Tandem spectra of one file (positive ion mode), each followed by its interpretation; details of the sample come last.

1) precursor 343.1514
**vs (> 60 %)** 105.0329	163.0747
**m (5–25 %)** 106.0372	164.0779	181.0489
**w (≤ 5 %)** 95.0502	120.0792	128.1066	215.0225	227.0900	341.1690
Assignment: Tentatively Di(propylene glycol) dibenzoate, CC(COCC(C)OC(=O)c1ccccc1)OC(=O)c1ccccc1 (C20H22O5, [M+H]+). Confidence 0.60. Observed at 2.8 min.
Structure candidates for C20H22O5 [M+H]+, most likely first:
Di(propylene glycol) dibenzoate, CC(COCC(C)OC(=O)c1ccccc1)OC(=O)c1ccccc1: 0.60
2-(2-benzoyloxypropoxy)propyl benzoate, CC(COC(=O)c1ccccc1)OCC(C)OC(=O)c1ccccc1: 0.11
3-(3-benzoyloxypropoxy)propyl benzoate, O=C(OCCCOCCCOC(=O)c1ccccc1)c1ccccc1: 0.10
2-(1-benzoyloxypropan-2-yloxy)propyl benzoate, CC(COC(=O)c1ccccc1)OC(C)COC(=O)c1ccccc1: 0.09
other: 0.10
Annotated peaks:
181.0489 = C9H9O4+
163.0747 = C10H11O2+
105.0329 = C7H5O+

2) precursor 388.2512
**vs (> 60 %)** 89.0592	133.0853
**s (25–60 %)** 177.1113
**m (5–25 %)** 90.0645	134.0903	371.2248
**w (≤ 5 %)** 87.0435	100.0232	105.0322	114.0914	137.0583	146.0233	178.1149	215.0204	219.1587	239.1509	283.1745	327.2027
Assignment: Likely Octaethylene glycol, OCCOCCOCCOCCOCCOCCOCCOCCO (C16H34O9, [M+NH4]+). Class: Organooxygen compounds. Confidence 0.88. Observed at 2.8 min.
Structure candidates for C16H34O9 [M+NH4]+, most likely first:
Octaethylene glycol, OCCOCCOCCOCCOCCOCCOCCOCCO: 0.88
other: 0.12
Annotated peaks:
371.2248 = C16H35O9+ loss of NH3
177.1113 = C8H17O4+
133.0853 = C6H13O3+
89.0592 = C4H9O2+
87.0435 = C4H7O2+

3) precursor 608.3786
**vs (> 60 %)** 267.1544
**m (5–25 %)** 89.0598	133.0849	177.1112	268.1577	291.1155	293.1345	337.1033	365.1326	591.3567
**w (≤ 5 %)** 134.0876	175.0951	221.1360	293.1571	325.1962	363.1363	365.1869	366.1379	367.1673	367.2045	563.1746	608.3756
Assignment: Tentative composition C26H58NO14+. Some main peaks are unassigned, so the spectrum may be mixed. Observed at 3.4 min.

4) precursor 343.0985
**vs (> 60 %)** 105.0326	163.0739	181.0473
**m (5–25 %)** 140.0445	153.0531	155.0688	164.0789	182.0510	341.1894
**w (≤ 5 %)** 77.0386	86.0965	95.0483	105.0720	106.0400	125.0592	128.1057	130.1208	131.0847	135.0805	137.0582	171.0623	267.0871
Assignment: Tentatively COc1cc(C(=O)OCC2OC(O)C(O)C(O)C2O)cc(OC)c1O or a related isomer (C15H20O10, [M+H-H2O]+). Observed at 3.4 min.

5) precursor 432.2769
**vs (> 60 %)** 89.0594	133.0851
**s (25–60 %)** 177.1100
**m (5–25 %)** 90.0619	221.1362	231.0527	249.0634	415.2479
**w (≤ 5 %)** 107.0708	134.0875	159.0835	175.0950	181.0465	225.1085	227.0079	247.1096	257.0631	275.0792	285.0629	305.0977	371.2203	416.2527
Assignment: Likely Nonaethylene glycol, OCCOCCOCCOCCOCCOCCOCCOCCOCCO (C18H38O10, [M+NH4]+). Confidence 0.78. Observed at 3.0 min.
Structure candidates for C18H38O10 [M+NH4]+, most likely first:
Nonaethylene glycol, OCCOCCOCCOCCOCCOCCOCCOCCOCCO: 0.78
other: 0.22
Annotated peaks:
133.0851 = C6H13O3+
107.0708 = C4H11O3+
89.0594 = C4H9O2+

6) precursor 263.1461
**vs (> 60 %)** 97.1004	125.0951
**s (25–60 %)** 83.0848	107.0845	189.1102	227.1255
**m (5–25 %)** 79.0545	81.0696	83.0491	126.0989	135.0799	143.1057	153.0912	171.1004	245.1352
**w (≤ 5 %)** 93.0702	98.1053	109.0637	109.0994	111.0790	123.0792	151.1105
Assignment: Likely the lipid MG 9:1;O2 (C12H22O6, [M+H]+). Confidence 0.77. Observed at 3.4 min.
Annotated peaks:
171.1004 = C9H15O3+ loss of C3H8O3
153.0912 = C9H13O2+
151.1105 = C10H15O+
143.1057 = C8H15O2+
135.0799 = C9H11O+
125.0951 = C8H13O+
123.0792 = C8H11O+
107.0845 = C8H11+
97.1004 = C7H13+
93.0702 = C7H9+
83.0848 = C6H11+
83.0491 = C5H7O+
81.0696 = C6H9+
79.0545 = C6H7+

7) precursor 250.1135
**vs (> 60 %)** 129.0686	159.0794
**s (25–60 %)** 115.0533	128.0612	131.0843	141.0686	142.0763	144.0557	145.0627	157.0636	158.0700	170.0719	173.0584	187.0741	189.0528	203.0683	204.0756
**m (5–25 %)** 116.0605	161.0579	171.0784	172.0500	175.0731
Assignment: Tentative composition C14H17O4+. What was isolated is the M+1 isotope of that ion. Confidence 0.79. Observed at 3.1 min.

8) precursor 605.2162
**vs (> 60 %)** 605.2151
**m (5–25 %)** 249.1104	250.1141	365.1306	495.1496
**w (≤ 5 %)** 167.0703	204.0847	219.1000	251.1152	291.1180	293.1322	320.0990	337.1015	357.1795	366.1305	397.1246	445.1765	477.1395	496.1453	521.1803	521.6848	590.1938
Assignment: Tentatively COc1cc(C2c3c(cc(OC)c(OC)c3O)CC(CO)C2COC2OC(CO)C(O)C(O)C2O)cc(OC)c1O or a related isomer (C28H38O13, [M+Na]+). Confidence 0.52. Observed at 3.2 min.
Structure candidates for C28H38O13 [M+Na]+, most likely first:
Lyoniresinol 9'-glucoside, COc1cc(C2c3c(cc(OC)c(O)c3OC)CC(CO)C2COC2OC(CO)C(O)C(O)C2O)cc(OC)c1O: 0.30
Lyoniresinol 9-glucoside, COc1cc(C2c3c(cc(OC)c(O)c3OC)CC(COC3OC(CO)C(O)C(O)C3O)C2CO)cc(OC)c1O: 0.13
COc1cc(C2c3c(cc(OC)c(OC)c3O)CC(CO)C2COC2OC(CO)C(O)C(O)C2O)cc(OC)c1O: 0.08
COc1cc(C2c3cc(OC)c(OC4OC(CO)C(O)C(O)C4O)c(OC)c3CC(CO)C2CO)cc(OC)c1O: 0.08
other: 0.41
Annotated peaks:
445.1765 = C20H29O11+
397.1246 = C20H22NaO7+
365.1306 = C11H25O13+
337.1015 = C9H21O13+

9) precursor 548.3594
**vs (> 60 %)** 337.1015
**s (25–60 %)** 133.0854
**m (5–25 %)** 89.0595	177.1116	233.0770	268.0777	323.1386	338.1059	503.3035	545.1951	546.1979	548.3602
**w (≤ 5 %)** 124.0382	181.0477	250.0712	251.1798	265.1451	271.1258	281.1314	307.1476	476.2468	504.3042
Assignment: Composition C24H54NO12+; not identified further. This scan alone may not settle the call. Some main peaks are unassigned, so the spectrum may be mixed. Observed at 3.2 min.

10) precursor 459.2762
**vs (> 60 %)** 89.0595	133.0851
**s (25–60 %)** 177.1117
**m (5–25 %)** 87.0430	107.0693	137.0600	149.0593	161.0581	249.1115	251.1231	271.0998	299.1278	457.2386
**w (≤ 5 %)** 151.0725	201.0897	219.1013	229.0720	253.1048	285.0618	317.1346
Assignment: Likely decaethylene glycol, OCCOCCOCCOCCOCCOCCOCCOCCOCCOCCO (C20H42O11, [M+H]+). Class: Organooxygen compounds. Confidence 0.87. Observed at 3.1 min.
Structure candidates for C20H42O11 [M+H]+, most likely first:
decaethylene glycol, OCCOCCOCCOCCOCCOCCOCCOCCOCCOCCO: 0.87
other: 0.13
Annotated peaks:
249.1115 = C14H17O4+
219.1013 = C13H15O3+
201.0897 = C13H13O2+
177.1117 = C8H17O4+
149.0593 = C9H9O2+
137.0600 = C8H9O2+
133.0851 = C6H13O3+
107.0693 = C4H11O3+
89.0595 = C4H9O2+
87.0430 = C4H7O2+

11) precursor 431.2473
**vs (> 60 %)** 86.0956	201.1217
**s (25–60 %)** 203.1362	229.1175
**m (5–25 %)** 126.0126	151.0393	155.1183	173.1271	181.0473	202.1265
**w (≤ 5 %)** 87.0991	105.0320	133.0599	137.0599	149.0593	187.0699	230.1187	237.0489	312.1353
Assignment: Ion C19H35N4O7+, likely [M+H]+ of C19H34N4O7; structure open. This scan alone may not settle the call. Confidence 0.89. Observed at 2.9 min.
Annotated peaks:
201.1217 = C9H17N2O3+
181.0473 = C4H9N2O6+
173.1271 = C8H17N2O2+
155.1183 = C8H15N2O+
151.0393 = C8H7O3+
149.0593 = C9H9O2+
86.0956 = C5H12N+

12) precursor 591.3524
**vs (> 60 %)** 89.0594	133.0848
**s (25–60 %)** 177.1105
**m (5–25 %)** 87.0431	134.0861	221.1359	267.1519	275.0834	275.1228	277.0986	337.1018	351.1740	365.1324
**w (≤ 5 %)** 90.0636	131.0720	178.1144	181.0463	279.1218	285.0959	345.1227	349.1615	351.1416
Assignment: Likely HO-PEG13-OH, OCCOCCOCCOCCOCCOCCOCCOCCOCCOCCOCCOCCOCCO (C26H54O14, [M+H]+). Class: Organooxygen compounds. Confidence 0.75. Observed at 3.4 min.
Structure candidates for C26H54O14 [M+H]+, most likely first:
HO-PEG13-OH, OCCOCCOCCOCCOCCOCCOCCOCCOCCOCCOCCOCCOCCO: 0.75
other: 0.25
Annotated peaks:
365.1324 = C11H25O13+
337.1018 = C9H21O13+
285.0959 = C13H17O7+
279.1218 = C15H19O5+
133.0848 = C6H13O3+
131.0720 = C6H11O3+
89.0594 = C4H9O2+
87.0431 = C4H7O2+

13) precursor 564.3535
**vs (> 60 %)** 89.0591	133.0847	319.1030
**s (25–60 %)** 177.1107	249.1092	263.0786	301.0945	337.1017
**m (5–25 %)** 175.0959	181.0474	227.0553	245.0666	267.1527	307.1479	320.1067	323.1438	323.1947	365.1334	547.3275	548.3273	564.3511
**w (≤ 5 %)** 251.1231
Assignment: Likely dodecaethylene glycol, OCCOCCOCCOCCOCCOCCOCCOCCOCCOCCOCCOCCO (C24H50O13, [M+NH4]+). Class: Organooxygen compounds. Confidence 0.80. Observed at 3.3 min.
Structure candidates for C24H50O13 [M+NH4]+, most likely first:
dodecaethylene glycol, OCCOCCOCCOCCOCCOCCOCCOCCOCCOCCOCCOCCO: 0.80
other: 0.20
Annotated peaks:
548.3273 = C23H50NO13+ loss of CH4
365.1334 = C11H25O13+
337.1017 = C9H21O13+
301.0945 = C13H17O8+
263.0786 = C10H15O8+
245.0666 = C10H13O7+
227.0553 = C10H11O6+
177.1107 = C8H17O4+
175.0959 = C8H15O4+
133.0847 = C6H13O3+
89.0591 = C4H9O2+

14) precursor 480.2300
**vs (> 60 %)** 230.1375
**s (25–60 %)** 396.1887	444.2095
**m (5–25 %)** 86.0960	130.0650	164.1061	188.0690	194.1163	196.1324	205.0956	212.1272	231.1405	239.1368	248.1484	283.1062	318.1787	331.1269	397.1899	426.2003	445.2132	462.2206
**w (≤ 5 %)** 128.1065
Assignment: Ion C23H34N3O8+, likely [M+H]+ of C23H33N3O8; structure open. Class: Carboxylic acids and derivatives. This scan alone may not settle the call. Confidence 0.80. Observed at 2.9 min.
Structure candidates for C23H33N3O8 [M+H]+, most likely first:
CC(C)CC(NCC(=O)C(O)C(O)C(O)CO)C(=O)NC(Cc1c[nH]c2ccccc12)C(=O)O (in silico): 0.11
CCC(C)C(NCC(=O)C(O)C(O)C(O)CO)C(=O)NC(Cc1c[nH]c2ccccc12)C(=O)O (in silico): 0.03
other: 0.86
Annotated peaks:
462.2206 = C23H32N3O7+ loss of H2O
444.2095 = C23H30N3O6+ loss of 2 H2O
248.1484 = C11H22NO5+
230.1375 = C11H20NO4+
196.1324 = C11H18NO2+
164.1061 = C10H14NO+
130.0650 = C9H8N+
128.1065 = C7H14NO+
86.0960 = C5H12N+

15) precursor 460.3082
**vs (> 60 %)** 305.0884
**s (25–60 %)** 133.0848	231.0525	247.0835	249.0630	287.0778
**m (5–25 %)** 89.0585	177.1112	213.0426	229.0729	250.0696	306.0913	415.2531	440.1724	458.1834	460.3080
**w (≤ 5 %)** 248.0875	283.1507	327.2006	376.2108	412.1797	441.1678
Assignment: Tentative composition C20H46NO10+. This scan alone may not settle the call. Observed at 3.0 min.

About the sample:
Species: Homo sapiens
Acquired on: maXis
Preparation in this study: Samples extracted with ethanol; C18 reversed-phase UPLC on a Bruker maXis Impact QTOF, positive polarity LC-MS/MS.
Method: C18 RP-UPLC maXis Impact positive mode
Material: feces
Clinical group: healthy late preterm infant
